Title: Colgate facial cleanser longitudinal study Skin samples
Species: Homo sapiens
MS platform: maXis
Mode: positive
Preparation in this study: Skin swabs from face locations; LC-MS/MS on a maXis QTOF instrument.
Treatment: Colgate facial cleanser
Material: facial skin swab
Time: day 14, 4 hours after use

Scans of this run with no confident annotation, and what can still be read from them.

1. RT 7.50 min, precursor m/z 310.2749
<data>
<p mz="273.259" intensity="6"/>
<p mz="270.249" intensity="10"/>
<p mz="269.245" intensity="45" ann="C17H33O2+ loss of C2H3N"/>
<p mz="252.244" intensity="12"/>
<p mz="251.237" intensity="100" ann="C17H31O+ loss of C2H5NO"/>
<p mz="233.229" intensity="23"/>
<p mz="199.175" intensity="9"/>
<p mz="177.158" intensity="7"/>
<p mz="171.138" intensity="9" ann="C10H19O2+"/>
<p mz="157.121" intensity="10" ann="C9H17O2+"/>
<p mz="139.113" intensity="7" ann="C9H15O+"/>
<p mz="121.101" intensity="7" ann="C9H13+"/>
<p mz="107.087" intensity="9" ann="C8H11+"/>
<p mz="97.102" intensity="13" ann="C7H13+"/>
</data>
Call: Best ion formula, uncertain: C19H36NO2+. Confidence 0.67.

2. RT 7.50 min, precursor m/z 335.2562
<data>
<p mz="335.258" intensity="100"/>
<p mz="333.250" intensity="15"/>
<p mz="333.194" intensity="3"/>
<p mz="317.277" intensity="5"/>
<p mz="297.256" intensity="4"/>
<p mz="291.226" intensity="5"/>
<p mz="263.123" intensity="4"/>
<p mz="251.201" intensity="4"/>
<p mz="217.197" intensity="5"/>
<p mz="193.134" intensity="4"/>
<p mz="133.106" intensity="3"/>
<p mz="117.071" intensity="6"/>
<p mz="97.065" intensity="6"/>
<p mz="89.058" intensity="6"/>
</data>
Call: Best ion formula, uncertain: C21H35O3+. This scan alone may not settle the call.

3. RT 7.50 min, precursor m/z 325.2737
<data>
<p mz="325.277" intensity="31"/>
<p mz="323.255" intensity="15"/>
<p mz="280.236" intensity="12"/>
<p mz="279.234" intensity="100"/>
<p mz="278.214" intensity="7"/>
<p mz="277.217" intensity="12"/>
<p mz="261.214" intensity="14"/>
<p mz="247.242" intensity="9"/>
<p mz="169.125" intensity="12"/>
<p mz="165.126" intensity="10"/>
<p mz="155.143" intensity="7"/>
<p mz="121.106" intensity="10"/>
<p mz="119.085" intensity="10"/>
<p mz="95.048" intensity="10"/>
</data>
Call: Best ion formula, uncertain: C20H37O3+.

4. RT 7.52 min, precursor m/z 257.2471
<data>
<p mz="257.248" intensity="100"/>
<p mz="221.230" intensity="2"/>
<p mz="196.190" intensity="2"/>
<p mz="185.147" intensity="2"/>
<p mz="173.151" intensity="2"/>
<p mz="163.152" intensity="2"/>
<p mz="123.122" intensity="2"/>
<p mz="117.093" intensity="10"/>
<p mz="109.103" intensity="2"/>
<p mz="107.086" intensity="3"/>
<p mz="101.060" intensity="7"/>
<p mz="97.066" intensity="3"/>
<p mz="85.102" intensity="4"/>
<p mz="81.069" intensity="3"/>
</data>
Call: Ion C16H33O2+, likely [M+H]+ of C16H32O2; structure open.

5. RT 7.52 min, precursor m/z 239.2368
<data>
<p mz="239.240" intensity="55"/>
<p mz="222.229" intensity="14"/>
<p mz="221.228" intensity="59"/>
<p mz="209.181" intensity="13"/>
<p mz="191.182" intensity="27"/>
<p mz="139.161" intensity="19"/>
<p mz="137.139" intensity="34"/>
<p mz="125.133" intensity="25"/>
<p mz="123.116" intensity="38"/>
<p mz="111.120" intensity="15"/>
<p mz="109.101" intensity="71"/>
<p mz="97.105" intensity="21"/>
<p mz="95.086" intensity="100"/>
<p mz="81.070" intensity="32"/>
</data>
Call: Precursor loses H2O to 221.228. Ranked ion formulas (unconfirmed): C16H31O+ (score 0.90, explains 45%). If C16H31O+: assigned ions: 221.228 C16H29+, 125.133 C9H17+, 123.116 C9H15+, 109.101 C8H13+, 95.086 C7H11+, 81.070 C6H9+. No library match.

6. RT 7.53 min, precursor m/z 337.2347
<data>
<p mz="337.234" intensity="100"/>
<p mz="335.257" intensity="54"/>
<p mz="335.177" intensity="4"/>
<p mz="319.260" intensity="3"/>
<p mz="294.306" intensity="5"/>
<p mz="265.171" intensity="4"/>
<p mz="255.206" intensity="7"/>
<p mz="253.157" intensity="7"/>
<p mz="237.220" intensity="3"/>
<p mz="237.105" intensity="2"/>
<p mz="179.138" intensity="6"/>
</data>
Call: Best ion formula, uncertain: C18H34NaO4+. Another ion of the same compound would help confirm this.

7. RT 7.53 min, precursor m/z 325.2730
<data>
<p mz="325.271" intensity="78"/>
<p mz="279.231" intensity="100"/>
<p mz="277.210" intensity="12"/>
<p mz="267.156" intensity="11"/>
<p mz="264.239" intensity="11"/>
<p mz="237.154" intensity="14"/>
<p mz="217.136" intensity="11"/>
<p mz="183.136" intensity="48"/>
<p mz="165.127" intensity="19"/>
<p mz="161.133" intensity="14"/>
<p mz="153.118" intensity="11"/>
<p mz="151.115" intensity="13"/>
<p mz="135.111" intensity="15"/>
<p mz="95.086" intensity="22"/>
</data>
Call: Best ion formula, uncertain: C20H37O3+.

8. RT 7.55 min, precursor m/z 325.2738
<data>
<p mz="325.273" intensity="27" ann="precursor"/>
<p mz="309.283" intensity="11"/>
<p mz="280.233" intensity="23"/>
<p mz="279.233" intensity="100" ann="C18H31O2+ loss of C2H6O"/>
<p mz="263.234" intensity="39"/>
<p mz="261.218" intensity="12"/>
<p mz="245.225" intensity="13" ann="C18H29+ loss of C2H8O3"/>
<p mz="209.153" intensity="14" ann="C13H21O2+"/>
<p mz="184.145" intensity="10"/>
<p mz="183.140" intensity="26"/>
<p mz="169.118" intensity="14"/>
<p mz="141.129" intensity="34"/>
<p mz="121.100" intensity="15" ann="C9H13+"/>
<p mz="109.100" intensity="28" ann="C8H13+"/>
</data>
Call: Best ion formula, uncertain: C20H37O3+. Confidence 0.89.

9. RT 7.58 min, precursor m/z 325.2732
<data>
<p mz="325.275" intensity="50" ann="precursor"/>
<p mz="309.285" intensity="9"/>
<p mz="280.232" intensity="28"/>
<p mz="279.233" intensity="100" ann="C18H31O2+ loss of C2H6O"/>
<p mz="263.239" intensity="20"/>
<p mz="261.220" intensity="13" ann="C18H29O+ loss of C2H8O2"/>
<p mz="233.231" intensity="13"/>
<p mz="223.170" intensity="8" ann="C14H23O2+"/>
<p mz="221.226" intensity="16" ann="C16H29+"/>
<p mz="133.098" intensity="9"/>
<p mz="131.089" intensity="12"/>
<p mz="111.119" intensity="9"/>
<p mz="101.062" intensity="11"/>
<p mz="95.087" intensity="18" ann="C7H11+"/>
</data>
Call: Best ion formula, uncertain: C20H37O3+. Confidence 0.81.

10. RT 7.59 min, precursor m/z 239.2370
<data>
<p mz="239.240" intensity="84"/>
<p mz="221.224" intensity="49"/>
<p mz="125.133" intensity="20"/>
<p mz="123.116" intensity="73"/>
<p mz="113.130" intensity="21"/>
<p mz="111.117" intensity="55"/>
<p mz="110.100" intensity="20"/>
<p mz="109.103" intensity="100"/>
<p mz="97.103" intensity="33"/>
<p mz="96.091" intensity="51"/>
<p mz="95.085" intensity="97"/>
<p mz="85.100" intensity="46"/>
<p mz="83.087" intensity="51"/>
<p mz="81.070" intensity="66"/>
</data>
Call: Fragments with one fitting formula: 125.133 C9H17+, 123.116 C9H15+, 111.117 C8H15+, 95.085 C7H11+, 85.100 C6H13+, 81.070 C6H9+. Formula: undetermined. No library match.

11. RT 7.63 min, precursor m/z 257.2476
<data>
<p mz="257.248" intensity="100" ann="precursor"/>
<p mz="237.219" intensity="1"/>
<p mz="219.200" intensity="1"/>
<p mz="201.187" intensity="1"/>
<p mz="187.170" intensity="1" ann="C11H23O2+ loss of C5H10"/>
<p mz="173.155" intensity="1"/>
<p mz="117.091" intensity="1" ann="C6H13O2+"/>
<p mz="115.076" intensity="1" ann="C6H11O2+"/>
<p mz="103.075" intensity="3" ann="C5H11O2+"/>
<p mz="101.061" intensity="1" ann="C5H9O2+"/>
<p mz="97.103" intensity="1"/>
<p mz="95.085" intensity="1" ann="C7H11+"/>
<p mz="89.060" intensity="1"/>
<p mz="85.101" intensity="2" ann="C6H13+"/>
</data>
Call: [M+H]+ of C16H32O2; a weak lead is Palmitic acid, CCCCCCCCCCCCCCCC(=O)O or something close to it. Class: Fatty Acyls. Confidence 0.53.
Structure candidates for C16H32O2 [M+H]+, most likely first: Palmitic acid, CCCCCCCCCCCCCCCC(=O)O, p=0.28; something else, p=0.72

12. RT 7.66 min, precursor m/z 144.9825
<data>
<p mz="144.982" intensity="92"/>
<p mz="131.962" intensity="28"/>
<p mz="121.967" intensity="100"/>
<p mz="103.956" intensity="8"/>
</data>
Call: Best ion formula, uncertain: C5H2N2NaS+. This scan alone may not settle the call. Some main peaks are unassigned, so the spectrum may be mixed.

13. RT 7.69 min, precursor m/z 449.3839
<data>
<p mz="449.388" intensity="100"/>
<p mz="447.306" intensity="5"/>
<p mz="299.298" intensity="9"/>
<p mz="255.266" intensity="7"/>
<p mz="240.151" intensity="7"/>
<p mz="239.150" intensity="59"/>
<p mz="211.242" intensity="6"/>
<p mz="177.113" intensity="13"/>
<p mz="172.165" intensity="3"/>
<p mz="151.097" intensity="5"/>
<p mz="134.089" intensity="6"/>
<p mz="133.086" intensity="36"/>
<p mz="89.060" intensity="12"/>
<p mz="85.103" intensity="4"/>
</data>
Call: Fragments with one fitting formula: 89.060 C4H9O2+. Possible markers: 89.060 (polyethylene glycol unit). Ranked ion formulas (unconfirmed): C25H53O6+ (score 0.40, explains 60%). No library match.

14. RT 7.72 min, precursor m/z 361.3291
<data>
<p mz="361.332" intensity="40" ann="precursor"/>
<p mz="341.305" intensity="5"/>
<p mz="299.290" intensity="4"/>
<p mz="267.167" intensity="4"/>
<p mz="217.205" intensity="5"/>
<p mz="155.176" intensity="8"/>
<p mz="152.098" intensity="6"/>
<p mz="151.097" intensity="100" ann="C6H15O4+"/>
<p mz="133.086" intensity="17"/>
<p mz="111.119" intensity="4"/>
<p mz="107.071" intensity="5"/>
<p mz="93.067" intensity="4"/>
<p mz="93.055" intensity="4"/>
<p mz="89.060" intensity="23"/>
</data>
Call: [M+H]+ of C21H44O4; a weak lead is 2-[2-(2-pentadecoxyethoxy)ethoxy]ethanol, CCCCCCCCCCCCCCCOCCOCCOCCO or something close to it. This scan alone may not settle the call. Confidence 0.62.
Structure candidates for C21H44O4 [M+H]+, most likely first: 2-[2-(2-pentadecoxyethoxy)ethoxy]ethanol, CCCCCCCCCCCCCCCOCCOCCOCCO, p=0.62; 1-[2-[2-(2-pentoxyethoxy)ethoxy]ethoxy]decane, CCCCCCCCCCOCCOCCOCCOCCCCC, p=0.03; something else, p=0.35

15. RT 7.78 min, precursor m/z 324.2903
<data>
<p mz="284.270" intensity="13"/>
<p mz="283.263" intensity="61" ann="C18H35O2+ loss of C2H3N"/>
<p mz="266.257" intensity="19"/>
<p mz="265.252" intensity="100" ann="C18H33O+ loss of C2H5NO"/>
<p mz="247.243" intensity="35" ann="C18H31+ loss of C2H7NO2"/>
<p mz="213.184" intensity="10" ann="C13H25O2+"/>
<p mz="199.172" intensity="9"/>
<p mz="171.137" intensity="11" ann="C10H19O2+"/>
<p mz="163.150" intensity="12"/>
<p mz="157.122" intensity="12" ann="C9H17O2+"/>
<p mz="153.129" intensity="13"/>
<p mz="125.098" intensity="10"/>
<p mz="115.074" intensity="10" ann="C6H11O2+"/>
<p mz="109.101" intensity="11" ann="C8H13+"/>
</data>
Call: Best ion formula, uncertain: C20H38NO2+. Confidence 0.64.

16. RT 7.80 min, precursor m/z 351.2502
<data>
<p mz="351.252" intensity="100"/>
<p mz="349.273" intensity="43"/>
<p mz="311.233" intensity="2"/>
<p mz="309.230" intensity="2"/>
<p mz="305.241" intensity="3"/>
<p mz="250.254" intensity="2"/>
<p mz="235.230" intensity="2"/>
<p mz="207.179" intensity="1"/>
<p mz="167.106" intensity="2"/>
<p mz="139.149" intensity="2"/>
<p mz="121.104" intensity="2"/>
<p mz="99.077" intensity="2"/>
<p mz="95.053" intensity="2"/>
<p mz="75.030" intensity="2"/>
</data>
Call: Best ion formula, uncertain: C19H36NaO4+. Another ion of the same compound would help confirm this.

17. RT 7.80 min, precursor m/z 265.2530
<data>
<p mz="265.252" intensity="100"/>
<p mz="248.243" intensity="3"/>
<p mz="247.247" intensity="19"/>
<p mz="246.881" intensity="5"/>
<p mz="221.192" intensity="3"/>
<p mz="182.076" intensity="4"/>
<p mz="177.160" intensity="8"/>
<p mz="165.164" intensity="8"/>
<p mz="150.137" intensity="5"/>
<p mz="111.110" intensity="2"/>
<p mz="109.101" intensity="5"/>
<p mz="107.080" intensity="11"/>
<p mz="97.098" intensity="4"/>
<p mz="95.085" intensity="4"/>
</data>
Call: Ion formula C18H33O+; adduct and structure open. This scan alone may not settle the call.

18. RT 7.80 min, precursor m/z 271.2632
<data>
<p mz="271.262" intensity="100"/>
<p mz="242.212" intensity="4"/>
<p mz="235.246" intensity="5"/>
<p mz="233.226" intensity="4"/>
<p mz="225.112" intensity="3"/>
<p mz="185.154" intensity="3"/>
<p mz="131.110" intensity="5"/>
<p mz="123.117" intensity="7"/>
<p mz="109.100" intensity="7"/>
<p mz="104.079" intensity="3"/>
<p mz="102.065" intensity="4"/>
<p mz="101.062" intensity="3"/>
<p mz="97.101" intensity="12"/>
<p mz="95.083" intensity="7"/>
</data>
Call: Best ion formula, uncertain: C17H35O2+.

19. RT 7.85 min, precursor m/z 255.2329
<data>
<p mz="255.233" intensity="100" ann="precursor"/>
<p mz="236.244" intensity="5"/>
<p mz="223.206" intensity="19" ann="C15H27O+ loss of CH4O"/>
<p mz="209.190" intensity="26" ann="C14H25O+ loss of C2H6O"/>
<p mz="205.196" intensity="15" ann="C15H25+ loss of CH6O2"/>
<p mz="192.179" intensity="6"/>
<p mz="191.183" intensity="30"/>
<p mz="185.155" intensity="5" ann="C11H21O2+ loss of C5H10"/>
<p mz="143.105" intensity="6"/>
<p mz="135.114" intensity="9"/>
<p mz="121.100" intensity="12" ann="C9H13+"/>
<p mz="109.104" intensity="12"/>
<p mz="97.102" intensity="9" ann="C7H13+"/>
<p mz="95.085" intensity="9" ann="C7H11+"/>
</data>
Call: Ion formula C16H31O2+; adduct and structure open. This scan alone may not settle the call. Confidence 0.96.

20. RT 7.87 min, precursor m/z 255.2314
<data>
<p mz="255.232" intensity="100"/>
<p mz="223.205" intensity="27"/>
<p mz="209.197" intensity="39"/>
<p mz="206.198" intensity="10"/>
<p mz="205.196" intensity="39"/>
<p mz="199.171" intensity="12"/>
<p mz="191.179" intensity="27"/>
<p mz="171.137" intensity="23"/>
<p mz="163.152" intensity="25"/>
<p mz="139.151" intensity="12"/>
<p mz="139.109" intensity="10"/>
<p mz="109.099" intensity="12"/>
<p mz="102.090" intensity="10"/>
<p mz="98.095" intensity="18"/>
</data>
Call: Tentatively the lipid FA 15:1 methyl ester (C16H30O2, [M+H]+).

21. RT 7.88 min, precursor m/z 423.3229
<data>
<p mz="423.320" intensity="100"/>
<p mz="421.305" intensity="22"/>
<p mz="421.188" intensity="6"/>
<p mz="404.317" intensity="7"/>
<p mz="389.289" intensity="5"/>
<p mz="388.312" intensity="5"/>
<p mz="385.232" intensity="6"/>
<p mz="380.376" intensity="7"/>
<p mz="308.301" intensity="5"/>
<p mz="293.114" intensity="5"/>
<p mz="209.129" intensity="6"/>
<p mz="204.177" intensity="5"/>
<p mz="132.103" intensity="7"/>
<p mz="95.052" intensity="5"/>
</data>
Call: Best ion formula, uncertain: C27H44NaO2+. Another ion of the same compound would help confirm this.

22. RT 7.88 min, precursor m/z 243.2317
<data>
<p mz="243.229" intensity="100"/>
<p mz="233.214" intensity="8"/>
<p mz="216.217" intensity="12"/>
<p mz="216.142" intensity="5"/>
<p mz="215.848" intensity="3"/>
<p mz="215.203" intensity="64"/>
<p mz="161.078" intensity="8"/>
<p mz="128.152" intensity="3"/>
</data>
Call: Best ion formula, uncertain: C15H31O2+.

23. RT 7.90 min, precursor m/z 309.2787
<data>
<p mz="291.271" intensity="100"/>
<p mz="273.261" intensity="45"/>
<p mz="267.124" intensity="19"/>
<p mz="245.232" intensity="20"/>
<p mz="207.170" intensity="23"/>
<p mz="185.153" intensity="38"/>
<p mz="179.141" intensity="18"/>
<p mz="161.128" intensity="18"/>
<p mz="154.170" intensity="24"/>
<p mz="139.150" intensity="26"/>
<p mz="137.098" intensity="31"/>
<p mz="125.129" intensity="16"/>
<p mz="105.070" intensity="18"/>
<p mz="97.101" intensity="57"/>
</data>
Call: Ion formula C20H37O2+; adduct and structure open.

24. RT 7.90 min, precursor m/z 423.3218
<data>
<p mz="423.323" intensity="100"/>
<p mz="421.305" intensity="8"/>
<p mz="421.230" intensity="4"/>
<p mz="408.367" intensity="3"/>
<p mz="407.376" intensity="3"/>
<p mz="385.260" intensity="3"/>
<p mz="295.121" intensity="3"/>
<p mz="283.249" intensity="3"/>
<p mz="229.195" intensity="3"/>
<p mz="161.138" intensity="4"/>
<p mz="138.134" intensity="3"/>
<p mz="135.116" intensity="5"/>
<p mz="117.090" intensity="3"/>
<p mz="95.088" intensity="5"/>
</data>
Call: Best ion formula, uncertain: C27H44NaO2+.

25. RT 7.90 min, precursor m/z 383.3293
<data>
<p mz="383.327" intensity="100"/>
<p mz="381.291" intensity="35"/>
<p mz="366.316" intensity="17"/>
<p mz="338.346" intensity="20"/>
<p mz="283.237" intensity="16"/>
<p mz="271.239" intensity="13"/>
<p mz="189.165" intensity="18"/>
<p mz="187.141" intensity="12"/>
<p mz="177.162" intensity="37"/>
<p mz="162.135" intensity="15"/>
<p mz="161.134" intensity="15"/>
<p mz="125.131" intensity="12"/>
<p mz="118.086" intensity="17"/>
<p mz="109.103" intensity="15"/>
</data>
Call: Best ion formula, uncertain: C27H43O+. This scan alone may not settle the call. Some main peaks are unassigned, so the spectrum may be mixed.

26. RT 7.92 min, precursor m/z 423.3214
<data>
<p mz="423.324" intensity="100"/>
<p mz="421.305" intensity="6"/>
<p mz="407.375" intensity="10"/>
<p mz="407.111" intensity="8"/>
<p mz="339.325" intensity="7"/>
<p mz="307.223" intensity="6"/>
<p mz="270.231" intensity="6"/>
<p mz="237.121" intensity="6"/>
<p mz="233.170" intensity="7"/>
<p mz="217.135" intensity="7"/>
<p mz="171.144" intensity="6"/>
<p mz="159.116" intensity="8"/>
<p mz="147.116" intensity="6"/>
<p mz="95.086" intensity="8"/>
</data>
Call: Best ion formula, uncertain: C27H44NaO2+. Another ion of the same compound would help confirm this.

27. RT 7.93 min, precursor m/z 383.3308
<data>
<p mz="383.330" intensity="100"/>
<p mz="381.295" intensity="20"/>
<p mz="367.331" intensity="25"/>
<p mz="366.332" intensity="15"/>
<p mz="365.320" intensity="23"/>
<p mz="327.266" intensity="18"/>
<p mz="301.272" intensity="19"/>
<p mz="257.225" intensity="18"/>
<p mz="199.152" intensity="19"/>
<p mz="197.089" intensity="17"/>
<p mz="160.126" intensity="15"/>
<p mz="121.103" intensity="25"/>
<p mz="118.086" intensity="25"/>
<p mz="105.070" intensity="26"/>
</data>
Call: Best ion formula, uncertain: C27H43O+. Some main peaks are unassigned, so the spectrum may be mixed.

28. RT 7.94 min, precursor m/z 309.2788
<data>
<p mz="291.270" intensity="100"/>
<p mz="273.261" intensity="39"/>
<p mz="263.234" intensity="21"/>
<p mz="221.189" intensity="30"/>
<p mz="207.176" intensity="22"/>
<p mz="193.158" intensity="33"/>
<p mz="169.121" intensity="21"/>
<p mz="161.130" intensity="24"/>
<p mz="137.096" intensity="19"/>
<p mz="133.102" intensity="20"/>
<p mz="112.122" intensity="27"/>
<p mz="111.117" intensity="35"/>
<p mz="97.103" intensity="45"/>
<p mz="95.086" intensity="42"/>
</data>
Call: Ion formula C20H37O2+; adduct and structure open.

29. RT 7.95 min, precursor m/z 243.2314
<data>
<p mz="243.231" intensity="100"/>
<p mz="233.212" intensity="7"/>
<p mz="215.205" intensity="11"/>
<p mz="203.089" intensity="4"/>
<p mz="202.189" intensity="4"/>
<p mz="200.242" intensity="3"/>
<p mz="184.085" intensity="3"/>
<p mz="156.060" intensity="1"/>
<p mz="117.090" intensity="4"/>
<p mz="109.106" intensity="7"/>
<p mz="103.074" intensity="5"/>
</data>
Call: Best ion formula, uncertain: C15H31O2+.
